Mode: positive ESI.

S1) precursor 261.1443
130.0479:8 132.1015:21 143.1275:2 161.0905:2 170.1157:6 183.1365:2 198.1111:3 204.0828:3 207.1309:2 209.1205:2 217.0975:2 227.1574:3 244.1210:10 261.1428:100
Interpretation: [M+H]+ of C11H20N2O5; a weak lead is gamma-Glutamylleucine, CC(C)CC(NC(=O)CCC(N)C(=O)O)C(=O)O or something close to it. Class: Carboxylic acids and derivatives. Retention time: 1.4 min.
Fragment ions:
132.1015 C6H14NO2+
161.0905 C6H13N2O3+
170.1157 C9H16NO2+ (loss of C2H5NO3)
198.1111 C10H16NO3+ (loss of CH5NO2)
261.1428 C11H21N2O5+ precursor
Ranked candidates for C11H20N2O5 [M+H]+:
gamma-Glutamylleucine, CC(C)CC(NC(=O)CCC(N)C(=O)O)C(=O)O (0.21)
gamma-Glu-Ile, CCC(C)C(NC(=O)CCC(N)C(=O)O)C(=O)O (0.17)
2-[[(4S)-4-amino-4-carboxybutanoyl]amino]hexanoic acid, CCCCC(NC(=O)CCC(N)C(=O)O)C(=O)O (0.08)
other (0.54)

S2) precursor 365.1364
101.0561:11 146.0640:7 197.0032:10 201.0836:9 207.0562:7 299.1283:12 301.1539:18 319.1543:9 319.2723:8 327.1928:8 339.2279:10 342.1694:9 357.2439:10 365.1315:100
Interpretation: Tentative composition C20H22NaO5+. This ion alone may not settle the call. Retention time: 1.2 min.

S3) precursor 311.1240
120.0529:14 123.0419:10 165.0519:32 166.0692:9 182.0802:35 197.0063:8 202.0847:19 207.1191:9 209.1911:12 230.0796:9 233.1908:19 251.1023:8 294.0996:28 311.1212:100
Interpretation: [M+H]+ of C14H18N2O6; probably Glutamyltyrosine, NC(CCC(=O)NC(Cc1ccc(O)cc1)C(=O)O)C(=O)O or a near isomer. Retention time: 0.8 min.

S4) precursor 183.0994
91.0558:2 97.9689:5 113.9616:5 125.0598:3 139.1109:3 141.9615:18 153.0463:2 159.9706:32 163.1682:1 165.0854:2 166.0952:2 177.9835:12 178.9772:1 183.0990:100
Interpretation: Likely inorganic or metal-containing ion. Retention time: 1.5 min.

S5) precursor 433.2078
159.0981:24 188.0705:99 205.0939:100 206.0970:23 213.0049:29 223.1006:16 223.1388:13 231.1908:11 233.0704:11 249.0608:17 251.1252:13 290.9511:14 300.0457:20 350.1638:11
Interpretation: C21H29N4O6+; most likely C21H28N4O6 as [M+H]+. No structure assigned. A better scan would help confirm this. Retention time: 1.3 min.
Fragment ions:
188.0705 C11H10NO2+
223.1388 C7H19N4O4+
233.0704 C15H9N2O+
249.0608 C10H9N4O4+

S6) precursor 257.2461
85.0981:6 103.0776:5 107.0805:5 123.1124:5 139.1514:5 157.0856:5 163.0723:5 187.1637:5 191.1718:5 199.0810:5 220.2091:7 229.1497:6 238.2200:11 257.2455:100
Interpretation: Tentative composition C16H33O2+. A better scan would help confirm this. Retention time: 1.1 min.

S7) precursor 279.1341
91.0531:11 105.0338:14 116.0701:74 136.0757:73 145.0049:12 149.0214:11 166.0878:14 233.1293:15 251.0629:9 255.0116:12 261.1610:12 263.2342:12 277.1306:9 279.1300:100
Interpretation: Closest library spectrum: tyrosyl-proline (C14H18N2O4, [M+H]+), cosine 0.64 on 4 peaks; too weak to name it. Formula candidates: C14H19N2O4+, score 0.91. If right, neutral C14H18N2O4, [M+H]+. Under C14H19N2O4+: fragments: 233.1293 C13H17N2O2+, 149.0214 C8H5O3+, 136.0757 C8H10NO+, 116.0701 C5H10NO2+, 105.0338 C7H5O+, 91.0531 C7H7+. Losses from the precursor: CH2O2 to 233.1293. Retention time: 1.2 min.

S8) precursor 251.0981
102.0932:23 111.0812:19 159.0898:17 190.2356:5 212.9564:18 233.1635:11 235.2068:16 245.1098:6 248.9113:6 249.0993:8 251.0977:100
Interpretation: Tentative composition C10H16N2NaO4+. A better scan would help confirm this. Retention time: 1.3 min.

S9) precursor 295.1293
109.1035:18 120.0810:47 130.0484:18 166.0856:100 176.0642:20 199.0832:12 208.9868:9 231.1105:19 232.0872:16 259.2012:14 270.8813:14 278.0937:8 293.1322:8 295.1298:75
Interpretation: [M+H]+ of C14H18N2O5; a weak lead is Glutamylphenylalanine, NC(CCC(=O)NC(Cc1ccccc1)C(=O)O)C(=O)O or something close to it. Class: Carboxylic acids and derivatives. Retention time: 1.2 min.
Fragment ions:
120.0810 C8H10N+
130.0484 C5H8NO3+
166.0856 C9H12NO2+
231.1105 C13H15N2O2+ (loss of CH2O2 + H2O)
295.1298 C14H19N2O5+ precursor
Ranked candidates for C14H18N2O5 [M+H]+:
Glutamylphenylalanine, NC(CCC(=O)NC(Cc1ccccc1)C(=O)O)C(=O)O (0.43)
other (0.57)

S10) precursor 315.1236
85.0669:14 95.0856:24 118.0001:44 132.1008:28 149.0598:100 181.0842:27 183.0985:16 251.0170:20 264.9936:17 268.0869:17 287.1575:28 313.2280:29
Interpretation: Tentative composition C18H19O5+. A better scan would help confirm this. Retention time: 1.2 min.

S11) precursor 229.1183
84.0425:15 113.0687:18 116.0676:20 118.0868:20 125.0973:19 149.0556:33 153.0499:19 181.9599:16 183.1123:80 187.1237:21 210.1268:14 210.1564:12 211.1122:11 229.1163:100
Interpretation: [M+H]+ of C10H16N2O4; a weak lead is Pyroglutamylvaline, CC(C)C(NC(=O)C1CCC(=O)N1)C(=O)O or something close to it. Retention time: 0.9 min.

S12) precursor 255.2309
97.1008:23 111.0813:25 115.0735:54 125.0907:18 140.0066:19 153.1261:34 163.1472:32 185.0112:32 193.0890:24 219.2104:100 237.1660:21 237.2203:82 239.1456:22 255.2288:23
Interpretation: C16H31O2+; most likely C16H30O2 as [M+H]+. No structure assigned. Much of the strong signal is not assigned to this ion. Retention time: 0.9 min.

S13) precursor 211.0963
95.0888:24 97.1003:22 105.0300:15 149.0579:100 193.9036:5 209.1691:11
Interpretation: Tentatively 2-(2-Hydroxyethoxy)ethyl benzoate, O=C(OCCOCCO)c1ccccc1 (C11H14O4, [M+H]+). Retention time: 1.5 min.
Fragment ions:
97.1003 C7H13+
149.0579 C9H9O2+ (loss of C2H6O2)
Ranked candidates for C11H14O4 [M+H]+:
2-(2-Hydroxyethoxy)ethyl benzoate, O=C(OCCOCCO)c1ccccc1 (0.66)
other (0.34)

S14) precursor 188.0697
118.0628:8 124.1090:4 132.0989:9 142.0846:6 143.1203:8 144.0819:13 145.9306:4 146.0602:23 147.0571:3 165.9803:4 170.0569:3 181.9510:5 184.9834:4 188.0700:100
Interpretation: Composition C11H10NO2+; not identified further. Retention time: 0.8 min.

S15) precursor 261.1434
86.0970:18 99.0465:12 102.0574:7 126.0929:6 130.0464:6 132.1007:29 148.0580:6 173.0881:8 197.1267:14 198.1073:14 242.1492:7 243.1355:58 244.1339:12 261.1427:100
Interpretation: C11H21N2O5+; most likely C11H20N2O5 as [M+H]+. No structure assigned. Retention time: 0.8 min.

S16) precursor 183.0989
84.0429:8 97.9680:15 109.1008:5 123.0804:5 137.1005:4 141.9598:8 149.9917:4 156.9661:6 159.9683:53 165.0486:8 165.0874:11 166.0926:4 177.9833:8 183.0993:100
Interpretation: Likely inorganic or metal-containing ion. A better scan would help confirm this. Retention time: 0.9 min.

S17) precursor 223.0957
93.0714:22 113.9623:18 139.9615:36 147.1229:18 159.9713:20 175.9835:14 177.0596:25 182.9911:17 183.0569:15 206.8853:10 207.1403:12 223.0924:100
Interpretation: Tentative composition C10H16NaO4+. A better scan would help confirm this. Much of the strong signal is not assigned to this ion. Retention time: 1.0 min.

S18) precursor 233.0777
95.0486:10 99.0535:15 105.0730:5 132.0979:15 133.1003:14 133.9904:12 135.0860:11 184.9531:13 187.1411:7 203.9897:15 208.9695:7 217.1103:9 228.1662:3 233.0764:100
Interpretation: Tentative composition C11H14NaO4+. A better scan would help confirm this. Retention time: 0.9 min.

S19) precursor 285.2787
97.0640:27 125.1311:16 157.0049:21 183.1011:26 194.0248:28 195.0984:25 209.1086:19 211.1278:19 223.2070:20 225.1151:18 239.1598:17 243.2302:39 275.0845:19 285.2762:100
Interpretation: Tentative composition C18H37O2+. Retention time: 1.3 min.

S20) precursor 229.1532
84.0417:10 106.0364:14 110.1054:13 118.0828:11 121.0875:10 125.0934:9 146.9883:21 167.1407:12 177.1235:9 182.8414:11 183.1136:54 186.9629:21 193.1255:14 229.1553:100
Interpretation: Composition C11H21N2O3+; not identified further. A better scan would help confirm this. Retention time: 0.9 min.

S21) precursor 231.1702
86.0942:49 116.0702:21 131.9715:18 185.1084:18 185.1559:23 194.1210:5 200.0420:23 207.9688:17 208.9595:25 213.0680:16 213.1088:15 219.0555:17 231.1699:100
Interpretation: Tentative composition C11H23N2O3+. A better scan would help confirm this. Retention time: 1.0 min.

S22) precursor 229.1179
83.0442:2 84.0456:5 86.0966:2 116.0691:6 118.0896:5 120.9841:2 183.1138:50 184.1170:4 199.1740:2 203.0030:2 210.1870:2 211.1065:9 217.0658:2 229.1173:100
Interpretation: Composition C10H17N2O4+; not identified further. A better scan would help confirm this. Retention time: 1.5 min.

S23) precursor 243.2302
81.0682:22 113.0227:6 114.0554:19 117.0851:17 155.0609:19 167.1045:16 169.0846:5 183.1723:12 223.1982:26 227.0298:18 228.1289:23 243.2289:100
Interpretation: Tentative composition C15H31O2+. A better scan would help confirm this. Retention time: 1.3 min.

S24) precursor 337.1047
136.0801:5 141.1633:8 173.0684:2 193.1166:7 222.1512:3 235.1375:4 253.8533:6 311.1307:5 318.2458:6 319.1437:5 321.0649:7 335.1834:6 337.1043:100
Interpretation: Tentative composition C18H18NaO5+. This ion alone may not settle the call. Retention time: 0.8 min.

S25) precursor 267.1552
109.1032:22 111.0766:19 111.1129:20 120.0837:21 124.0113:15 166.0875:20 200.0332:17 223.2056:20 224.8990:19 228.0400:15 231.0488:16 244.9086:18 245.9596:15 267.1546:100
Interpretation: Tentative composition C13H24NaO4+. A better scan would help confirm this. Retention time: 1.1 min.

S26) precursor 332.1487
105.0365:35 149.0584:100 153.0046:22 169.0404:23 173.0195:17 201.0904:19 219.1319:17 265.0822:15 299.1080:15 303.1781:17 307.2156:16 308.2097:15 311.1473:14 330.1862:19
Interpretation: Tentative composition C18H22NO5+. Much of the strong signal is not assigned to this ion. Retention time: 1.1 min.

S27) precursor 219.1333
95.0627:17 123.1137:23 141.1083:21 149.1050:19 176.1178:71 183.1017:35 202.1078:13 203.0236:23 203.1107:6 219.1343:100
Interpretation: Composition C9H19N2O4+; not identified further. A better scan would help confirm this. Retention time: 0.8 min.

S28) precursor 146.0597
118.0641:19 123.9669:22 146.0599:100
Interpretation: Tentative composition C9H8NO+. A better scan would help confirm this. Retention time: 1.3 min.

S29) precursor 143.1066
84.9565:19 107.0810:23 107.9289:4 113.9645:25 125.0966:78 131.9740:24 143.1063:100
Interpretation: C8H15O2+; most likely C8H14O2 as [M+H]+. No structure assigned. Retention time: 1.0 min.

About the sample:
Species: Homo sapiens
Acquired on: maXis
Preparation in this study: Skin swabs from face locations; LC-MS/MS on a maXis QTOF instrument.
Sample: time: end of washout, week 4; material: facial skin swab; treatment: no cleanser (washout, water only)
Study: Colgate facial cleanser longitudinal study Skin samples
